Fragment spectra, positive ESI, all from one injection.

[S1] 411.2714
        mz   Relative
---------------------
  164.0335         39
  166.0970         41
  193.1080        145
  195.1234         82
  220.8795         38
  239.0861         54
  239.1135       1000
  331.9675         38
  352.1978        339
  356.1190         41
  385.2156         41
Ion formula probably C19H35N6O4+. Estimated probability 0.58. tR 140 s.
Annotated peaks: 166.0970 = C8H12N3O+ | 193.1080 = C9H13N4O+ | 195.1234 = C9H15N4O+ | 239.1135 = C10H15N4O3+ (C9H20N2O lost)

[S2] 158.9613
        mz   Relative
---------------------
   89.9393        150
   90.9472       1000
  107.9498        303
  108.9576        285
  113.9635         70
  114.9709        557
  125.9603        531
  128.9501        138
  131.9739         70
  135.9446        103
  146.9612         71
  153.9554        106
Likely inorganic or metal-containing ion. Estimated probability 0.80. tR 153 s.

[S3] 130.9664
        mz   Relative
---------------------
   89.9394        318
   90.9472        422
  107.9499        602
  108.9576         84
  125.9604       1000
Likely inorganic or metal-containing ion. Estimated probability 0.80. tR 157 s.

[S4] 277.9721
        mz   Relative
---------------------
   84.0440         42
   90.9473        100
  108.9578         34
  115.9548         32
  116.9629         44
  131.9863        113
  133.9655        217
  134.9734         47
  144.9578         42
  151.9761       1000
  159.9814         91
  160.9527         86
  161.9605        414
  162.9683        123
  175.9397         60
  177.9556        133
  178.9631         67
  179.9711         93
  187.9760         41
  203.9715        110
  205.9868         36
Likely inorganic or metal-containing ion. Estimated probability 0.80. tR 160 s.

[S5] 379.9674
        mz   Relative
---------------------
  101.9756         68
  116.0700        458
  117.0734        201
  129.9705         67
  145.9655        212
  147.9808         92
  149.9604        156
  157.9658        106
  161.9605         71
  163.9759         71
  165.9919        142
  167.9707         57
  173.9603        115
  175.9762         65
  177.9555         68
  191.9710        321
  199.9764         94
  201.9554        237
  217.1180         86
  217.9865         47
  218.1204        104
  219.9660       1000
Likely inorganic or metal-containing ion. Estimated probability 0.80. tR 161 s.

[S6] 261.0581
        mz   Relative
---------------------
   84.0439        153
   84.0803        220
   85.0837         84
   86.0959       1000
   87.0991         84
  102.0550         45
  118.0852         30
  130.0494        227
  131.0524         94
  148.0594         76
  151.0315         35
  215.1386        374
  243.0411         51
Small ions: 130.0494 C5H8NO3+, 84.0439 C4H6NO+. Possible markers: 84.0439 (glutamate or glutamine fragment). tR 161 s.

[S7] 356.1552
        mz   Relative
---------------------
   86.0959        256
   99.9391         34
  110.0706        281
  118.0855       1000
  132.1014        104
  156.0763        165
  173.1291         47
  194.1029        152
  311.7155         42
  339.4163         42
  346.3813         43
Small ions: 156.0763 C6H10N3O2+, 132.1014 C6H14NO2+, 118.0855 C5H12NO2+, 110.0706 C5H8N3+, 86.0959 C5H12N+. Possible markers: 110.0706 (histidine immonium), 86.0959 (leucine or isoleucine immonium). tR 161 s.

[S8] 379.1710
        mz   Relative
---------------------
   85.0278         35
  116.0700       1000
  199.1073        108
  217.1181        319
Likely formula C15H26N2O9 ([M+H]+, ion C15H27N2O9+). Estimated probability 0.71. tR 161 s.
Annotated peaks: 116.0700 = C5H10NO2+ | 199.1073 = C9H15N2O3+ (C6H12O6 lost) | 217.1181 = C9H17N2O4+ (C6H10O5 lost)

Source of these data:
Source: Sorghum bicolor
Acquired on: Orbitrap Fusion
Material: root
Strain: accession PI29
Method: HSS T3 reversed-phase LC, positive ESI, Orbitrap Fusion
Title: Sorghum Root Metabolomics
